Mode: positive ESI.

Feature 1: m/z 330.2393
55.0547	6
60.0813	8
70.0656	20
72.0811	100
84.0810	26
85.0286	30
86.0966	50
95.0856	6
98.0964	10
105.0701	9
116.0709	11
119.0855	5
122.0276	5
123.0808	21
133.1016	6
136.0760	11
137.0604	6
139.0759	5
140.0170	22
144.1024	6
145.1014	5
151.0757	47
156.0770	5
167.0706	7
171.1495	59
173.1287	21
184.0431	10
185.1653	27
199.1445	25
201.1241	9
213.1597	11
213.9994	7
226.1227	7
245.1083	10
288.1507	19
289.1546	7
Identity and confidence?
Likely formula C16H31N3O4 ([M+H]+, ion C16H32N3O4+). A better scan would help confirm this. Estimated probability 0.72. Elutes at 2.5 min.
Annotated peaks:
55.0547 C4H7+
60.0813 C3H10N+
70.0656 C4H8N+
72.0811 C4H10N+
84.0810 C5H10N+
85.0286 C4H5O2+
86.0966 C5H12N+
95.0856 C7H11+
98.0964 C6H12N+
105.0701 C8H9+
116.0709 C5H10NO2+
119.0855 C9H11+
123.0808 C8H11O+
133.1016 C10H13+
136.0760 C8H10NO+
137.0604 C8H9O2+
139.0759 C8H11O2+
144.1024 C7H14NO2+
145.1014 C11H13+
151.0757 C9H11O2+
156.0770 C6H10N3O2+
167.0706 C9H11O3+
171.1495 C9H19N2O+
173.1287 C8H17N2O2+
185.1653 C10H21N2O+
199.1445 C10H19N2O2+
201.1241 C9H17N2O3+
213.1597 C11H21N2O2+

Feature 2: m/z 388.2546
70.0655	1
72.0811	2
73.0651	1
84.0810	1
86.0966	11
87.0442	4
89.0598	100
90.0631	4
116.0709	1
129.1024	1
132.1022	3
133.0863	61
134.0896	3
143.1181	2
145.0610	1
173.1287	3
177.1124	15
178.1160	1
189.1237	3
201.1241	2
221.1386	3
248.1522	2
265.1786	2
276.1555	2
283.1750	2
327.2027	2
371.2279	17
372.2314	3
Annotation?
Likely Octaethylene glycol, OCCOCCOCCOCCOCCOCCOCCOCCO (C16H34O9, [M+NH4]+). Likely class: Organooxygen compounds. Estimated probability 0.89. Elutes at 2.4 min.
Structure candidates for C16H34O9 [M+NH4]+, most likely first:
Octaethylene glycol, OCCOCCOCCOCCOCCOCCOCCOCCO (89%)
not listed (11%)
Annotated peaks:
89.0598 C4H9O2+ (piece *CCOCCO)
133.0863 C6H13O3+ (piece *CCOCCOCCO)
177.1124 C8H17O4+ (piece *CCOCCOCCOCCO)
371.2279 C16H35O9+ loss of NH3

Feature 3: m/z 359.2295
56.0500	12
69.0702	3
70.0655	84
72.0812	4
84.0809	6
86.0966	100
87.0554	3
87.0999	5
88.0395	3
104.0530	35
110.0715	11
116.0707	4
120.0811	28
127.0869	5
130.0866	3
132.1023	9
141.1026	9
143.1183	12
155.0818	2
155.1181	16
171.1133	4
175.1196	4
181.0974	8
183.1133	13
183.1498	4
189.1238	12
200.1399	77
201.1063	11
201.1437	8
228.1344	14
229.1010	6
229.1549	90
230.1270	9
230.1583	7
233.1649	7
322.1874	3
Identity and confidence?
[M+H]+ of C16H30N4O5; a weak lead is Asn-Leu-Ile, CCC(C)C(NC(=O)C(CC(C)C)NC(=O)C(N)CC(N)=O)C(=O)O or something close to it. Likely class: Polypeptides. Estimated probability 0.51. Elutes at 2.4 min.
Annotated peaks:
56.0500 C3H6N+
70.0655 C4H8N+
72.0812 C4H10N+
84.0809 C5H10N+
86.0966 C5H12N+
110.0715 C5H8N3+
120.0811 C8H10N+
127.0869 C6H11N2O+
132.1023 C6H14NO2+
141.1026 C7H13N2O+
143.1183 C7H15N2O+
155.1181 C8H15N2O+
181.0974 C9H13N2O2+
183.1133 C9H15N2O2+
189.1238 C8H17N2O3+
200.1399 C9H18N3O2+
228.1344 C10H18N3O3+
229.1549 C11H21N2O3+
233.1649 C14H21N2O+

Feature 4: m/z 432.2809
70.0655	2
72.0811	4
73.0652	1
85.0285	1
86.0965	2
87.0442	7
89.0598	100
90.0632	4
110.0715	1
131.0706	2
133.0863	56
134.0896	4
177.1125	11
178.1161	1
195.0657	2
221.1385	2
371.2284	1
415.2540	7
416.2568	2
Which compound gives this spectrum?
Likely Nonaethylene glycol, OCCOCCOCCOCCOCCOCCOCCOCCOCCO (C18H38O10, [M+NH4]+). Likely class: Organooxygen compounds. Estimated probability 0.87. Elutes at 2.5 min.
Structure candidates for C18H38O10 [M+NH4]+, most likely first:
Nonaethylene glycol, OCCOCCOCCOCCOCCOCCOCCOCCOCCO (87%)
not listed (13%)
Annotated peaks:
87.0442 C4H7O2+
89.0598 C4H9O2+ (piece *CCOCCO)
133.0863 C6H13O3+ (piece *CCOCCOCCO)
177.1125 C8H17O4+ (piece *CCOCCOCCOCCO)
415.2540 C18H39O10+ loss of NH3

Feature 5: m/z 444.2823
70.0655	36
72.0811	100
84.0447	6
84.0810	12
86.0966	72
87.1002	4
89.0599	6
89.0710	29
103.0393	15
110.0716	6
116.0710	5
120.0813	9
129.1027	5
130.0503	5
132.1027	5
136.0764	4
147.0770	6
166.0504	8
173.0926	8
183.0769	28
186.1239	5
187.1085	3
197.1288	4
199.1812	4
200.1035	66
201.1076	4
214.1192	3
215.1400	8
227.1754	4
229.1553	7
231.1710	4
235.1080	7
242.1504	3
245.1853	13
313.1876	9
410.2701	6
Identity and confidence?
By mass alone: 173.0926 C7H13N2O3+, 147.0770 C5H11N2O3+, 130.0503 C5H8NO3+, 129.1027 C6H13N2O+, 120.0813 C8H10N+, 110.0716 C5H8N3+, 103.0393 C4H7O3+, 89.0710 C3H9N2O+, 89.0599 C4H9O2+, 86.0966 C5H12N+, 84.0810 C5H10N+, 84.0447 C4H6NO+, 72.0811 C4H10N+, 70.0655 C4H8N+. Possible markers: 86.0966 (leucine or isoleucine immonium), 70.0655 (proline immonium). Ranked ion formulas (unconfirmed): C20H38N5O6+ 0.14. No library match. Elutes at 2.5 min.

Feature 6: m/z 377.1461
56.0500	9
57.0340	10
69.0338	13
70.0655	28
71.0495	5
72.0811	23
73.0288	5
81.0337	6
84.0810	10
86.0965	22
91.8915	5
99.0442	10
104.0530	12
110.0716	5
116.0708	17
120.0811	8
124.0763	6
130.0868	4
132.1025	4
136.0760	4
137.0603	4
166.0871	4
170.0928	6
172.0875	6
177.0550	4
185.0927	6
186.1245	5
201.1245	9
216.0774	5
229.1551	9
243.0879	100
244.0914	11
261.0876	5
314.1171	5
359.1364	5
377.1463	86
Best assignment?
Tentatively Riboflavin, Cc1cc2nc3c(=O)[nH]c(=O)nc-3n(CC(O)C(O)C(O)CO)c2cc1C (C17H20N4O6, [M+H]+). Likely class: Pteridines and derivatives. Estimated probability 0.68. Elutes at 2.5 min.
Structure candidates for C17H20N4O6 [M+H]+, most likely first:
Riboflavin, Cc1cc2nc3c(=O)[nH]c(=O)nc-3n(CC(O)C(O)C(O)CO)c2cc1C (68%)
Cc1cccc2c1nc1c(=O)n(C)c(=O)nc-1n2CC(O)C(O)C(O)CO (6%)
Cc1cc2nc3[nH]c(=O)n(CC(O)C(O)C(O)CO)c(=O)c3nc2cc1C (6%)
Cc1cc2nc(-c3nnco3)c(=O)n(CC(O)C(O)C(O)CO)c2cc1C (6%)
not listed (14%)
Annotated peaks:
56.0500 C3H6N+
57.0340 C3H5O+
69.0338 C4H5O+
70.0655 C4H8N+
71.0495 C4H7O+
72.0811 C4H10N+
73.0288 C3H5O2+
81.0337 C5H5O+
84.0810 C5H10N+
86.0965 C5H12N+
99.0442 C5H7O2+
110.0716 C5H8N3+
116.0708 C5H10NO2+
120.0811 C8H10N+
124.0763 C7H10NO+
130.0868 C6H12NO2+
132.1025 C6H14NO2+
137.0603 C8H9O2+
166.0871 C9H12NO2+
170.0928 C7H12N3O2+
172.0875 C10H10N3+
177.0550 C10H9O3+
185.0927 C8H13N2O3+
186.1245 C8H16N3O2+
201.1245 C9H17N2O3+
216.0774 C11H10N3O2+
261.0876 C13H13N2O4+
359.1364 C17H19N4O5+ loss of H2O
377.1463 precursor

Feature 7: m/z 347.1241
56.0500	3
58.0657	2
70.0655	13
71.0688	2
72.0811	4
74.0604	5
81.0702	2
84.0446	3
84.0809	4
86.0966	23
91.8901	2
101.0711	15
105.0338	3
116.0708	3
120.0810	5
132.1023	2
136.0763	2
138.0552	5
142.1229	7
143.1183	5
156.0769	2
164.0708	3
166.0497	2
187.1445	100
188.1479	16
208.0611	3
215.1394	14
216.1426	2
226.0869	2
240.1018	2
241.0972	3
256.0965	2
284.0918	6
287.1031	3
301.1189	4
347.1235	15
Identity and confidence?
Ion formula C17H19N2O6+; adduct and structure open. A better scan would help confirm this. Elutes at 2.5 min.

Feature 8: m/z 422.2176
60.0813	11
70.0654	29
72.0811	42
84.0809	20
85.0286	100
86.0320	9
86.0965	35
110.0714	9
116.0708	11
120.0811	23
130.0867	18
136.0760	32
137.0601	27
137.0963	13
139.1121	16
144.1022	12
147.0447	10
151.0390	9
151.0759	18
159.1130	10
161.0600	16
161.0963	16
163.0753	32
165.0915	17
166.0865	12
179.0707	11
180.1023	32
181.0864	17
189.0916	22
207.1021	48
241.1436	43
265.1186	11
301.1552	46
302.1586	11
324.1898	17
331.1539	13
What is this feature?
Best ion formula, uncertain: C22H32NO7+. Estimated probability 0.80. Elutes at 2.5 min.
Annotated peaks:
60.0813 C3H10N+
70.0654 C4H8N+
72.0811 C4H10N+
84.0809 C5H10N+
85.0286 C4H5O2+
86.0965 C5H12N+
116.0708 C5H10NO2+
120.0811 C8H10N+
130.0867 C6H12NO2+
136.0760 C8H10NO+
137.0601 C8H9O2+
137.0963 C9H13O+
139.1121 C9H15O+
144.1022 C7H14NO2+
147.0447 C9H7O2+
151.0390 C8H7O3+
151.0759 C9H11O2+
161.0600 C10H9O2+
161.0963 C11H13O+
163.0753 C10H11O2+
165.0915 C10H13O2+
166.0865 C9H12NO2+
179.0707 C10H11O3+
180.1023 C10H14NO2+
181.0864 C10H13O3+
189.0916 C12H13O2+
207.1021 C12H15O3+
241.1436 C13H21O4+
331.1539 C19H23O5+ loss of C3H9NO2

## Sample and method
Organism: Homo sapiens
Instrument: Q Exactive
Study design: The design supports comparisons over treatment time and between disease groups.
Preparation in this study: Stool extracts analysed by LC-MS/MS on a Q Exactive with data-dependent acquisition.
Sample: material: feces; clinical group: inflammatory bowel disease; time: week 0
Data set: Untargeted Metabolomics Samples UCSD
Tags: untargeted metabolomics, LCMS
MassIVE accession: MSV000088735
